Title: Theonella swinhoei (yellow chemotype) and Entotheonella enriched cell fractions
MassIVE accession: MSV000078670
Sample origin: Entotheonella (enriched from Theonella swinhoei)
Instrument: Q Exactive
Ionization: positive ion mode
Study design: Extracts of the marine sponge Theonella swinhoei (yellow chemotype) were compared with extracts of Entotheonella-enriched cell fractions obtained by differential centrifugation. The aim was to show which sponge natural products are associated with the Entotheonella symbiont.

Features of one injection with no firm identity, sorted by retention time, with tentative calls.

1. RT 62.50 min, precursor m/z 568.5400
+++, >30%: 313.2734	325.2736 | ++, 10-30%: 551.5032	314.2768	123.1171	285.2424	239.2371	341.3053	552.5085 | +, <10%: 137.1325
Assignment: Fragments with one fitting formula: 137.1325 C10H17+, 123.1171 C9H15+.

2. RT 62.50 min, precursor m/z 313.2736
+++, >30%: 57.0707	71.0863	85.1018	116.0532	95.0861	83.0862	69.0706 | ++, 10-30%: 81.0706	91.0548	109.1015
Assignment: Fragments with one fitting formula: 109.1015 C8H13+, 95.0861 C7H11+, 91.0548 C7H7+, 85.1018 C6H13+, 83.0862 C6H11+, 81.0706 C6H9+, 71.0863 C5H11+, 69.0706 C5H9+.

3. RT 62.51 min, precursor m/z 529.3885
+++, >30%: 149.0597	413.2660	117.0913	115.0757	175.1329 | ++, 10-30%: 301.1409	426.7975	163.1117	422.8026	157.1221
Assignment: Fragments with one fitting formula: 117.0913 C6H13O2+, 115.0757 C6H11O2+.

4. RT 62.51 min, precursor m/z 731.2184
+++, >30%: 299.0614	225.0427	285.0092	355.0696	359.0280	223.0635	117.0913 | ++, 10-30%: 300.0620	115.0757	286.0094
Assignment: Reads as siloxane background ion.

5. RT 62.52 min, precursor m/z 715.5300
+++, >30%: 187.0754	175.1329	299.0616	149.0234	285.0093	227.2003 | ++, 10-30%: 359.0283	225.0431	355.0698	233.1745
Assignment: Unknown.

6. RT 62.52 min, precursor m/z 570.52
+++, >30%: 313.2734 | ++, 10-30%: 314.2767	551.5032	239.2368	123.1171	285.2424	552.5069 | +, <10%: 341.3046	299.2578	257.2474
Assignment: Fragments with one fitting formula: 123.1171 C9H15+.

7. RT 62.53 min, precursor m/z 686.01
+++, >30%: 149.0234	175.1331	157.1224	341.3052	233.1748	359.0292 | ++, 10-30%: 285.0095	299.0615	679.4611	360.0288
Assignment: Reads as siloxane background ion. This scan alone may not settle the call.

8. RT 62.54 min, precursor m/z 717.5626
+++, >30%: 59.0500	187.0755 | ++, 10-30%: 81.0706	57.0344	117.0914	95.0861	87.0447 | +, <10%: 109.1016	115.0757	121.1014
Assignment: Fragments with one fitting formula: 121.1014 C9H13+, 117.0914 C6H13O2+, 115.0757 C6H11O2+, 109.1016 C8H13+, 95.0861 C7H11+, 87.0447 C4H7O2+, 81.0706 C6H9+, 59.0500 C3H7O+.

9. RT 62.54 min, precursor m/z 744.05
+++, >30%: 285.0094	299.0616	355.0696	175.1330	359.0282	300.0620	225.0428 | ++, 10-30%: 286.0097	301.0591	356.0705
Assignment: Reads as siloxane background ion.

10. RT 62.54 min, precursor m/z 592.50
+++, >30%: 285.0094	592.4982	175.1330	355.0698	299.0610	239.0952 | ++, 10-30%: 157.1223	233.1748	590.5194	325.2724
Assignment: No confident match or formula.

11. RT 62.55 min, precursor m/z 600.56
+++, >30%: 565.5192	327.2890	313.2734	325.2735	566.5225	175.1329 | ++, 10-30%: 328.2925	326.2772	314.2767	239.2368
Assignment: No annotation.

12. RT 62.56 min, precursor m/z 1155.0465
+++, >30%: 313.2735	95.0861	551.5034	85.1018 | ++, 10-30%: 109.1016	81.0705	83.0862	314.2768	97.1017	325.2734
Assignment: Fragments with one fitting formula: 109.1016 C8H13+, 97.1017 C7H13+, 95.0861 C7H11+, 85.1018 C6H13+, 83.0862 C6H11+, 81.0705 C6H9+.

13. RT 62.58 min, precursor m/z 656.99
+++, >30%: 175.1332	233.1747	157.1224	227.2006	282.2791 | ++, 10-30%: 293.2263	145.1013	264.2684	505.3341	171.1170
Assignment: Fragments with one fitting formula: 171.1170 C13H15+, 145.1013 C11H13+.

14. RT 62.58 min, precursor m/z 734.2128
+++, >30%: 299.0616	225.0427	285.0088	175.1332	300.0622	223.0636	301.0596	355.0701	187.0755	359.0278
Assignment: Unknown.

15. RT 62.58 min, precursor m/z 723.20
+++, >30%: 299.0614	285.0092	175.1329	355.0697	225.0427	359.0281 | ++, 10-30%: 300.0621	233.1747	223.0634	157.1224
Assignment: Reads as siloxane background ion.
